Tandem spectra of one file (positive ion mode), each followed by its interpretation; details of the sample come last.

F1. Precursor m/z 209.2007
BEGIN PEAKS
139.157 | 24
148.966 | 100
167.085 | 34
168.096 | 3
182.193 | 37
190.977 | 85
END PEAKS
Ion formula C13H25N2+; adduct and structure open. This scan alone may not settle the call. Much of the strong signal is not assigned to this ion. RT 24.5 min.

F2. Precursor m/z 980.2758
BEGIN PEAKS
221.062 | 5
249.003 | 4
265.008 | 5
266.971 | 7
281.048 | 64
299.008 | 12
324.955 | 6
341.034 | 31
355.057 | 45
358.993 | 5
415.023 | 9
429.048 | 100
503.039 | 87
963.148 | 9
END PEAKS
Reads as siloxane background ion. This scan alone may not settle the call. RT 24.6 min.

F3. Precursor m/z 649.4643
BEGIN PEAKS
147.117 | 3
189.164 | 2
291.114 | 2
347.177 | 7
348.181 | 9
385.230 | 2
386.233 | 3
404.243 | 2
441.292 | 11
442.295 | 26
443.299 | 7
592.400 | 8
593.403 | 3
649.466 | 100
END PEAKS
Tentative composition C42H64O3P+. What was isolated is the M+2 isotope of that ion. RT 24.6 min.

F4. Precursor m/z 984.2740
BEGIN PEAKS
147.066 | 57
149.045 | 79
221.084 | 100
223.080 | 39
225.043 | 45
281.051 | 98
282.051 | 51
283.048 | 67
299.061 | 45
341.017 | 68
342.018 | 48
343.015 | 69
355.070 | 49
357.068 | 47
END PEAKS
By mass alone: 149.045 C5H9O5+, 147.066 C6H11O4+. RT 24.6 min.

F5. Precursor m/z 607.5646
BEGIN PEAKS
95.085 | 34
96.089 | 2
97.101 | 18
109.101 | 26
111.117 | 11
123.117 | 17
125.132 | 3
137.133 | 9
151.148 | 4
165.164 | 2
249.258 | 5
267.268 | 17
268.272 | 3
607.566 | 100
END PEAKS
Ion formula C39H75O4+; adduct and structure open. Likely class: Glycerolipids. RT 24.9 min.
Peaks: m/z 95.085 C7H11+; m/z 97.101 C7H13+; m/z 109.101 C8H13+; m/z 111.117 C8H15+; m/z 123.117 C9H15+; m/z 125.132 C9H17+; m/z 137.133 C10H17+; m/z 151.148 C11H19+; m/z 165.164 C12H21+; m/z 249.258 C18H33+; m/z 267.268 C18H35O+; m/z 607.566 C39H75O4+ precursor

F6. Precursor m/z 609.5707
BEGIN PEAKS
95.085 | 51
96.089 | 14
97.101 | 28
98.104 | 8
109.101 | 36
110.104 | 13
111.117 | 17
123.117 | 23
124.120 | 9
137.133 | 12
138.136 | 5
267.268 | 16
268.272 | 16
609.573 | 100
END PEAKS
Tentative composition C39H75O4+. What was isolated is the M+2 isotope of that ion. RT 25.0 min.

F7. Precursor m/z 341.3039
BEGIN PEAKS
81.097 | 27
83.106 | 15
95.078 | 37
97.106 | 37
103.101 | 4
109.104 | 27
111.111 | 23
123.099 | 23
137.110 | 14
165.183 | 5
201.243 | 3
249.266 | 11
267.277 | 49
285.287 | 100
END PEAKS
Tentative composition C21H41O3+. This scan alone may not settle the call. Much of the strong signal is not assigned to this ion. RT 25.0 min.

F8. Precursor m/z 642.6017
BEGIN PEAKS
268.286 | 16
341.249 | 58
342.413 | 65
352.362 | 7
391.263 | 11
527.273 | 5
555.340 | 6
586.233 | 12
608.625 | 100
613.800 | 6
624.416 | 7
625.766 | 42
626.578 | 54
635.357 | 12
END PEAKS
Tentative composition C39H80NO5+. RT 25.0 min.

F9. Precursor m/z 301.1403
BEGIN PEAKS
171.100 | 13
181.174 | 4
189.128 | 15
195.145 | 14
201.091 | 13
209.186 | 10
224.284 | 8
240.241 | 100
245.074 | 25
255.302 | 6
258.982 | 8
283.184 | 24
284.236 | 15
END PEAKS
Tentative composition C16H22NaO4+. This ion alone may not settle the call. RT 25.0 min.

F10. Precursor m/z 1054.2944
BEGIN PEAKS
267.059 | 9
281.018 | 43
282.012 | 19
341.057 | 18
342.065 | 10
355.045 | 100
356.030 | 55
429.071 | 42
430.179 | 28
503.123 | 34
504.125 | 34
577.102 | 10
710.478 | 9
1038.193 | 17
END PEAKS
Reads as siloxane background ion. This scan alone may not settle the call. RT 25.0 min.

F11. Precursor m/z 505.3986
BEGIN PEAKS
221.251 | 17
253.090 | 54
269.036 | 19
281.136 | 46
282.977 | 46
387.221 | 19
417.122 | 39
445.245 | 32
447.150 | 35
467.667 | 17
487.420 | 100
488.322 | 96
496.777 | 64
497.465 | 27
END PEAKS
Tentative composition C30H53N2O4+. This scan alone may not settle the call. Much of the strong signal is not assigned to this ion. RT 25.1 min.

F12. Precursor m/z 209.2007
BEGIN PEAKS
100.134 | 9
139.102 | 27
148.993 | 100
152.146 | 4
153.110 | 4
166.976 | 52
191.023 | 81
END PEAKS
Ion formula C13H25N2+; adduct and structure open. This scan alone may not settle the call. Much of the strong signal is not assigned to this ion. RT 25.2 min.

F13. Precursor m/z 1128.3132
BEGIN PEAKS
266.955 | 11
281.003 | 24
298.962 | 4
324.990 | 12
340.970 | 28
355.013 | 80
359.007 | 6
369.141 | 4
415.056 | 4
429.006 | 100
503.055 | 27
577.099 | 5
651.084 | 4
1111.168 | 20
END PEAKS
Reads as siloxane background ion. This scan alone may not settle the call. RT 25.5 min.

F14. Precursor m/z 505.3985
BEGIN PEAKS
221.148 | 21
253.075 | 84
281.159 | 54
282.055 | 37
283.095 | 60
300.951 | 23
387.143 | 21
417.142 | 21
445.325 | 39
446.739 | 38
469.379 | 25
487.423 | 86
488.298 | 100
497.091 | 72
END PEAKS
Tentative composition C30H53N2O4+. This scan alone may not settle the call. RT 25.5 min.

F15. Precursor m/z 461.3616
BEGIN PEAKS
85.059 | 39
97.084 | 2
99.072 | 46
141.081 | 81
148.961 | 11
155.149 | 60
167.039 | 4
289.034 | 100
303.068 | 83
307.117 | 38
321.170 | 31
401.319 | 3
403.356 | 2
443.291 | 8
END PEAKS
Ion formula C29H49O4+; adduct and structure open. This scan alone may not settle the call. Much of the strong signal is not assigned to this ion. RT 25.6 min.

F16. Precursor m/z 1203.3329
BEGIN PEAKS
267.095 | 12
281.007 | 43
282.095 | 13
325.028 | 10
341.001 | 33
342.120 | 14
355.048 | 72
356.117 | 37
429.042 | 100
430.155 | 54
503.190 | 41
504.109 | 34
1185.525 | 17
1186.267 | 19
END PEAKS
Reads as siloxane background ion. This scan alone may not settle the call. RT 25.8 min.

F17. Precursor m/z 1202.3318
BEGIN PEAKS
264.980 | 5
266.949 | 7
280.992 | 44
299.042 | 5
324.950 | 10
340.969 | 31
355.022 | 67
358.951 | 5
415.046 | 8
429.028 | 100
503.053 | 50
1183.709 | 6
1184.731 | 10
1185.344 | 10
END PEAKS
Reads as siloxane background ion. This scan alone may not settle the call. RT 25.8 min.

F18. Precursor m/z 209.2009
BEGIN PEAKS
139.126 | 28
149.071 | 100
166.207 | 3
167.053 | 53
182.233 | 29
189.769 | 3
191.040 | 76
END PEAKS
Ion formula C13H25N2+; adduct and structure open. This scan alone may not settle the call. Much of the strong signal is not assigned to this ion. RT 25.9 min.

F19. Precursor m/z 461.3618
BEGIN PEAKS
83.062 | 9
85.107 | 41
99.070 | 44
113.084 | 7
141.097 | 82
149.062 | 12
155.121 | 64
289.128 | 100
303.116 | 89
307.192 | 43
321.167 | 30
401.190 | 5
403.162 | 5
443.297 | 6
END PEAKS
Tentative composition C29H49O4+. This scan alone may not settle the call. Much of the strong signal is not assigned to this ion. RT 26.0 min.

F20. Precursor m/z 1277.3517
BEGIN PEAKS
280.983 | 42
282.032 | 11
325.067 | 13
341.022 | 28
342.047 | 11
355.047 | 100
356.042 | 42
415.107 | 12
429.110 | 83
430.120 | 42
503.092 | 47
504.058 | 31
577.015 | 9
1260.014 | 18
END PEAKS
Reads as siloxane background ion. This scan alone may not settle the call. RT 26.1 min.

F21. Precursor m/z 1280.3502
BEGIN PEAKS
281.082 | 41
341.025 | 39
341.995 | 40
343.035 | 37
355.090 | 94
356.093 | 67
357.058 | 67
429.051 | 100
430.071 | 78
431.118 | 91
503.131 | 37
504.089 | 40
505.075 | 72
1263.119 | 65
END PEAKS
Reads as siloxane background ion. This scan alone may not settle the call. RT 26.2 min.

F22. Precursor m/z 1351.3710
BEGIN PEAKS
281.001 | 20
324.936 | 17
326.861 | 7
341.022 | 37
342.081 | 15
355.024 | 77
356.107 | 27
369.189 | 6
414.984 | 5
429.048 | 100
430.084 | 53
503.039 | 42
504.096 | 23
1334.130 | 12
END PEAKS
Reads as siloxane background ion. This scan alone may not settle the call. RT 26.4 min.

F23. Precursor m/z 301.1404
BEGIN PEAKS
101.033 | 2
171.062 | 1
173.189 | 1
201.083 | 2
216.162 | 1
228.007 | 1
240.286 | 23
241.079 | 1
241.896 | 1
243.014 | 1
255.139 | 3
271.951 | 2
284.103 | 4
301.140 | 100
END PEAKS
Ion formula C16H22NaO4+; adduct and structure open. This ion alone may not settle the call. RT 26.4 min.

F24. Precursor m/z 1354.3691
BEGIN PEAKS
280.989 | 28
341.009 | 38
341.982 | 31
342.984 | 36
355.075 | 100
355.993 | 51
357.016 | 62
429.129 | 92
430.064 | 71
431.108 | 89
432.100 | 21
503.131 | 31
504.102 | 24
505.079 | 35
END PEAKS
Reads as siloxane background ion. This scan alone may not settle the call. RT 26.4 min.

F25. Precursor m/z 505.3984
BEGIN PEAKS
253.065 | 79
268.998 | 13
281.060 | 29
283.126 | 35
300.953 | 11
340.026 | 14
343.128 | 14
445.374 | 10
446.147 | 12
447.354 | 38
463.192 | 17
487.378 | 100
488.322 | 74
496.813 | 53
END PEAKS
Tentative composition C30H53N2O4+. This scan alone may not settle the call. RT 26.5 min.

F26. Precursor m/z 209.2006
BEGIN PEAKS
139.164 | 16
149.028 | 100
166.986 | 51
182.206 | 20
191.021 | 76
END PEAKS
Ion formula C13H25N2+; adduct and structure open. This scan alone may not settle the call. Much of the strong signal is not assigned to this ion. RT 26.5 min.

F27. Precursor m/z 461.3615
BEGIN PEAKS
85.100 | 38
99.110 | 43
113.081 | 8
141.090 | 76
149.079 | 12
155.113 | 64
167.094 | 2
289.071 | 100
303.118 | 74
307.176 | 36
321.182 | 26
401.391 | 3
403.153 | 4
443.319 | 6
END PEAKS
Tentative composition C29H49O4+. This ion alone may not settle the call. Much of the strong signal is not assigned to this ion. RT 26.6 min.

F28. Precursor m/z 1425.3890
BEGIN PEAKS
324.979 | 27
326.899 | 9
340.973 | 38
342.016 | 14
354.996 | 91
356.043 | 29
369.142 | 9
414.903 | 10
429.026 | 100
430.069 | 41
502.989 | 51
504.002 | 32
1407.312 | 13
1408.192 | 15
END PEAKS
Reads as siloxane background ion. This scan alone may not settle the call. RT 26.7 min.

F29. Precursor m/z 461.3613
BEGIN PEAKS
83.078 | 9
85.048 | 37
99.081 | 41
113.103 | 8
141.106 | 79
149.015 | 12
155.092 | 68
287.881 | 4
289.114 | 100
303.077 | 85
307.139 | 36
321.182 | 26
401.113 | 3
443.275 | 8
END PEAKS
Tentative composition C29H49O4+. This scan alone may not settle the call. Much of the strong signal is not assigned to this ion. RT 27.0 min.

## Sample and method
Acquired on: LTQ Velos ETD
Run type: pooled QC
Method: lipidomics LC-MS/MS positive mode
Data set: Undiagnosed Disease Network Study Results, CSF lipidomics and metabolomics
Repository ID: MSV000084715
